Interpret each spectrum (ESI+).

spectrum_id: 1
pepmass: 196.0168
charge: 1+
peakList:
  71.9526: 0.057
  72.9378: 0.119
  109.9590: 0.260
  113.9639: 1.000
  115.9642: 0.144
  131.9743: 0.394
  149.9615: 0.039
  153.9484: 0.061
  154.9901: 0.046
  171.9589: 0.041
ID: Reads as inorganic or metal-containing ion. Confidence 0.80. tR 27.7 min.

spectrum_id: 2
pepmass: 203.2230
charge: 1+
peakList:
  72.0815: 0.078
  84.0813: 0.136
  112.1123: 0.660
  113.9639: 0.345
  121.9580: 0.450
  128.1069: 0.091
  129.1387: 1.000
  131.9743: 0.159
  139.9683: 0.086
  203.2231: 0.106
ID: [M+H]+ of C10H26N4, probably Spermine, NCCCNCCCCNCCCN. Much of the strong signal is not assigned to this ion. tR 27.7 min.

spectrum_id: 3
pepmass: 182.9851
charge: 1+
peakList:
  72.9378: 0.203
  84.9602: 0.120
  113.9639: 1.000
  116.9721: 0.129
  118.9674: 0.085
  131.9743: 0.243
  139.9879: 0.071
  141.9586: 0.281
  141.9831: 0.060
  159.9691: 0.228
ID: Reads as inorganic or metal-containing ion. Confidence 0.80. tR 27.8 min.

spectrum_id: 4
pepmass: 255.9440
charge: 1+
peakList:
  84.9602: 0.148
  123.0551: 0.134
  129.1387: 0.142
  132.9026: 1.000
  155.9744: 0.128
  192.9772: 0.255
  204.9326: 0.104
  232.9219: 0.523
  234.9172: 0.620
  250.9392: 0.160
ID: Reads as inorganic or metal-containing ion. Confidence 0.80. tR 27.8 min.

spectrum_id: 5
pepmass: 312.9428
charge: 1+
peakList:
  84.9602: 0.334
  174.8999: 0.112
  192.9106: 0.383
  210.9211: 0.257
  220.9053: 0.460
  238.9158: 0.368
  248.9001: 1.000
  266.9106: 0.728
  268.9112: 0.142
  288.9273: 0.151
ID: Reads as inorganic or metal-containing ion. Confidence 0.80. tR 27.8 min.

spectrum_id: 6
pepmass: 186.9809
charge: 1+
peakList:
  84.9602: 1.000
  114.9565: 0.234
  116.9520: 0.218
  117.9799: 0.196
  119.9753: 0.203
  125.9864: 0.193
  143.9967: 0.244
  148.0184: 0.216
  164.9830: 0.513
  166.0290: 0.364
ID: Reads as inorganic or metal-containing ion. Confidence 0.80. tR 27.8 min.

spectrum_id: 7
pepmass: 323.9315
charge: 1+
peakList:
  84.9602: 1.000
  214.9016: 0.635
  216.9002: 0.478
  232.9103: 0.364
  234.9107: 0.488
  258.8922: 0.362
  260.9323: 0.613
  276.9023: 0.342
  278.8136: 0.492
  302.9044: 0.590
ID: Reads as inorganic or metal-containing ion. Confidence 0.65. tR 27.8 min.

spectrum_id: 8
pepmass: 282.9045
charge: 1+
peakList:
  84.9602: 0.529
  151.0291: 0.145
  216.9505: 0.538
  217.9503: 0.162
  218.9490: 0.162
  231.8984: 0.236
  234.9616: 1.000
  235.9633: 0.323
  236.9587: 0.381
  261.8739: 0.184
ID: Reads as inorganic or metal-containing ion. Confidence 0.65. tR 27.8 min.

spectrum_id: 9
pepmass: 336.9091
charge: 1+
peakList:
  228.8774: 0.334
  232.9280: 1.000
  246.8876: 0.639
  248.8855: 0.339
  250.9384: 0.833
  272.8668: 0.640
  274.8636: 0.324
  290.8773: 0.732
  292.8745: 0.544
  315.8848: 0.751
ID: Reads as inorganic or metal-containing ion. Confidence 0.65. tR 27.8 min.

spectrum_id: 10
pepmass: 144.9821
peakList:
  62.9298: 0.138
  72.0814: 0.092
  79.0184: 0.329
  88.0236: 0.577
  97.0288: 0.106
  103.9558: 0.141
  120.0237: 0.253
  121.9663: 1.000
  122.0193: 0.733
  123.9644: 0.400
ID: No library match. Formula: undetermined. tR 27.8 min.

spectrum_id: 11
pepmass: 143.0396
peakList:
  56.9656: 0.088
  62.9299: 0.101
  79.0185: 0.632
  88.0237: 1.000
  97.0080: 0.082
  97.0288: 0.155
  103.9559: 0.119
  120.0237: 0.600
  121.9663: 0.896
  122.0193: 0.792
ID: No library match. Formula: undetermined. tR 27.8 min.

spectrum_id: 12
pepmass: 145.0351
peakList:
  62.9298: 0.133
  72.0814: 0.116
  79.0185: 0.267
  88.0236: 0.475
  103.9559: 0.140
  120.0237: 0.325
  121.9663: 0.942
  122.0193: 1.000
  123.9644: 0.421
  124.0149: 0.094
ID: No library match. Formula: undetermined. tR 27.8 min.

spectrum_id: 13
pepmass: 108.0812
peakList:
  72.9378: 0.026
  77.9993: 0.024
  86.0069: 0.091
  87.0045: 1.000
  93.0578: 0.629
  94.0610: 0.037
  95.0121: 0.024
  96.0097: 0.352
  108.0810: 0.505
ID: The ion is C7H10N+. Much of the strong signal is not assigned to this ion. tR 27.8 min.

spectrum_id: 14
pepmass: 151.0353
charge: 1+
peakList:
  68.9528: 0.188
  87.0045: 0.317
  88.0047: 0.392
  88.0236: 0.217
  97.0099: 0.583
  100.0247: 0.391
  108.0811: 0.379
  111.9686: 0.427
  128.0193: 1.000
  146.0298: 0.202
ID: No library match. Formula: undetermined. tR 27.9 min.

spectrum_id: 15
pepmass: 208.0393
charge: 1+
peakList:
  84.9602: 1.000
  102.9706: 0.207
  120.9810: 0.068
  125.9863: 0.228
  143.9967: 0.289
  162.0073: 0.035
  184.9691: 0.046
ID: Probably not a sample metabolite as such: calcium adduct ion, CaC7H10N3O2+. Confidence 0.80. tR 27.9 min.

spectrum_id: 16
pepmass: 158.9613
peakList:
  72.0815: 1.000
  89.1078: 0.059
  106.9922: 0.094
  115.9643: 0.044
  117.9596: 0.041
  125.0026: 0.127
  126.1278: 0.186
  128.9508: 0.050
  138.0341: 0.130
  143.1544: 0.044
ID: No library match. Formula: undetermined. tR 27.9 min.

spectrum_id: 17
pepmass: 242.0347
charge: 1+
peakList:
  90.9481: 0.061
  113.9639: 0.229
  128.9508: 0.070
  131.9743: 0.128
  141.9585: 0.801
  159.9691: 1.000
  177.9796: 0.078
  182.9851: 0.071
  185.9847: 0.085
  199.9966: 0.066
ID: Reads as inorganic or metal-containing ion. Confidence 0.80. tR 27.9 min.

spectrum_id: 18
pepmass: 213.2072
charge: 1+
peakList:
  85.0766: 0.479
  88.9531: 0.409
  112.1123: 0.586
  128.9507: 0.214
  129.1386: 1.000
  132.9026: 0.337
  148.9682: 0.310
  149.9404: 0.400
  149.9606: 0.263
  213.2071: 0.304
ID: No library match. Formula: undetermined. By mass alone: 129.1386 C7H17N2+, 112.1123 C7H14N+, 85.0766 C4H9N2+. tR 27.9 min.

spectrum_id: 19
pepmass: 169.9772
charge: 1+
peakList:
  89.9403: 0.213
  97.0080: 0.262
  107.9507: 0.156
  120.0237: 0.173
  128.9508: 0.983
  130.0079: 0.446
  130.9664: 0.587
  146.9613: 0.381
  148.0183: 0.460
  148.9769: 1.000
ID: Probably not a sample metabolite as such: iron adduct ion, FeC4H6N2O2+. Confidence 0.97. tR 27.9 min.

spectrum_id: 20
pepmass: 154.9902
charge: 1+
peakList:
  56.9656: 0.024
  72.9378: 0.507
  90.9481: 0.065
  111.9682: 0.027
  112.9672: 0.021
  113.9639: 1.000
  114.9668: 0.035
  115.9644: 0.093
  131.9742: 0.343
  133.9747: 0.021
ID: Reads as inorganic or metal-containing ion. Confidence 0.80. tR 27.9 min.

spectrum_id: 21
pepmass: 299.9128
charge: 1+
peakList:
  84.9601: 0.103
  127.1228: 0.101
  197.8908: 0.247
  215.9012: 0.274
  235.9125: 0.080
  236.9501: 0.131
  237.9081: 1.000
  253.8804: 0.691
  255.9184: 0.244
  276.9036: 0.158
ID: Reads as inorganic or metal-containing ion. Confidence 0.80. tR 27.9 min.

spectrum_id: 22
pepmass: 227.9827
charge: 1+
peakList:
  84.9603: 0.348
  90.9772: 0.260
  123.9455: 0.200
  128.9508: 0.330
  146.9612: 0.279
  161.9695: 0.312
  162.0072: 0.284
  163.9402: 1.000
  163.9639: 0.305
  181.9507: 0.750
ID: Reads as inorganic or metal-containing ion. Confidence 0.65. tR 28.0 min.

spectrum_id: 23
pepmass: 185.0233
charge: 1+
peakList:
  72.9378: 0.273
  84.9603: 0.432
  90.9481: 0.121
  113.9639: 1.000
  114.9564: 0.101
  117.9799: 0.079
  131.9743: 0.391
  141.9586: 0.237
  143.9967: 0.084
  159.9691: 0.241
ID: Reads as inorganic or metal-containing ion. Confidence 0.80. tR 28.0 min.

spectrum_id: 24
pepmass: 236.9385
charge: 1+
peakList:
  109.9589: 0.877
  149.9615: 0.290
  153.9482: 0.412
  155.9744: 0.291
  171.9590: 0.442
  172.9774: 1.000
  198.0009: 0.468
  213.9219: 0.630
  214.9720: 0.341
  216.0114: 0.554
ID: Reads as inorganic or metal-containing ion. Confidence 0.80. tR 28.0 min.

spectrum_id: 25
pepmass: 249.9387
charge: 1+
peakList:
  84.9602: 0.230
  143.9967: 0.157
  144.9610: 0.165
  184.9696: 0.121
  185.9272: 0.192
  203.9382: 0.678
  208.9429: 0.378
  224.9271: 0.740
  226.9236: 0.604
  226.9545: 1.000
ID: Reads as inorganic or metal-containing ion. Confidence 0.80. tR 28.0 min.

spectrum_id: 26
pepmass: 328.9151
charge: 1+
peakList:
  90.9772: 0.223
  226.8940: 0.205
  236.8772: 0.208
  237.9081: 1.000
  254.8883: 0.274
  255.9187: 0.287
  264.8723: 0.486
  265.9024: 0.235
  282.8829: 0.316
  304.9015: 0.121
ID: Reads as inorganic or metal-containing ion. Confidence 0.80. tR 28.0 min.

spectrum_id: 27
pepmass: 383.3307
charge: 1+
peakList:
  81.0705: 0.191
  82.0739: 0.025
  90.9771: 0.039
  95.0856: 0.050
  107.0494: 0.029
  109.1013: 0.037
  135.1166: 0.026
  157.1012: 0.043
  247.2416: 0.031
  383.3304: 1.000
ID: C27H43O+; most likely C27H42O as [M+H]+. No structure assigned. Class: Steroids and steroid derivatives. Confidence 0.72. tR 28.0 min.
Ranked candidates for C27H42O [M+H]+: 3,5-cholestadien-7-one, CC(C)CCCC(C)C1CCC2C3C(=O)C=C4C=CCCC4(C)C3CCC12C, p=0.26; CC(C)CCCC(C)C1CCC2C3=CC=C4CC(=O)CCC4(C)C3CCC21C, p=0.21; CC(C)CCCC(C)C1CCC2C3C(C=O)=C4C=CCCC4(C)C3CCC12C, p=0.06; CC(C)CCCC(C)C1CCC2C3CC(=O)C4=CC=CCC4(C)C3CCC12C, p=0.04; not listed, p=0.43
Assigned peaks: 81.0705 C6H9+; 95.0856 C7H11+; 107.0494 C7H7O+; 109.1013 C8H13+; 135.1166 C10H15+; 157.1012 C12H13+; 247.2416 C18H31+; 383.3304 precursor

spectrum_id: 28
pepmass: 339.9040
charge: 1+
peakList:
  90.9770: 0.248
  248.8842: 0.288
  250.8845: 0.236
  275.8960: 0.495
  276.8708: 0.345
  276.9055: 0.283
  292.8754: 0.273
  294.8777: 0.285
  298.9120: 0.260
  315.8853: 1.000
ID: Reads as inorganic or metal-containing ion. Confidence 0.65. tR 28.0 min.

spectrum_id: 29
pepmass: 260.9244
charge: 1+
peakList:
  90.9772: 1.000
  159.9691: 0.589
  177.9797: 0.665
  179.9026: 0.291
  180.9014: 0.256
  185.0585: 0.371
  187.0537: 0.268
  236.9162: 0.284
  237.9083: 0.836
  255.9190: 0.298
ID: Reads as inorganic or metal-containing ion. Confidence 0.80. tR 28.0 min.

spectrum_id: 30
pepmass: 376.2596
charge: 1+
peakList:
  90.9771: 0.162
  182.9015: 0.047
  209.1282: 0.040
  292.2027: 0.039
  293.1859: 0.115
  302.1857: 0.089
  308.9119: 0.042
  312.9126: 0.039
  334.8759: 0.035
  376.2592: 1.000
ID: Ion formula probably C21H34N3O3+. The call may need more than this one scan. tR 28.0 min.

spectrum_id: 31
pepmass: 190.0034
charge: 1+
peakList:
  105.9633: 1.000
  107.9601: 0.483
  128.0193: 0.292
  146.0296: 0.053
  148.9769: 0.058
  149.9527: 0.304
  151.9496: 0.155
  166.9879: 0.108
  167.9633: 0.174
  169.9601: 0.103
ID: Reads as inorganic or metal-containing ion. Confidence 0.80. tR 28.1 min.

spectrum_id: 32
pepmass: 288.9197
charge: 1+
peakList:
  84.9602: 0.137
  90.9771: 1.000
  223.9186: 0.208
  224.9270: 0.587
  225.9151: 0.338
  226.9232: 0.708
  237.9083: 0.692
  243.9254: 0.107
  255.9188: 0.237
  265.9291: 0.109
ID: Reads as inorganic or metal-containing ion. Confidence 0.65. tR 28.1 min.

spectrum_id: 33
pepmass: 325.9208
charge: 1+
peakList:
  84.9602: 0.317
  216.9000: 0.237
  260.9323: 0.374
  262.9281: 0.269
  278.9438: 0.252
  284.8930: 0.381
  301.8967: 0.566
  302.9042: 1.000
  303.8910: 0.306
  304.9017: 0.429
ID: Reads as inorganic or metal-containing ion. Confidence 0.65. tR 28.1 min.

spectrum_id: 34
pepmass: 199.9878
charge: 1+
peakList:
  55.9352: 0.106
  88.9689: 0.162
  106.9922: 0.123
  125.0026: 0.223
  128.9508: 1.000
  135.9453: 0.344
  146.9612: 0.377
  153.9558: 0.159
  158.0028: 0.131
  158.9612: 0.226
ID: Reads as inorganic or metal-containing ion. Confidence 0.80. tR 28.1 min.

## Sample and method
Organism: Streptomyces nojiriensis
Instrument: Q Exactive HF
Study design: Test upload of LC-MS data from Streptomyces nojiriensis, strain JCM3382, with three runs that appear to be replicates.
Strain: JCM3382
Study: Test upload 20210730 test Data set
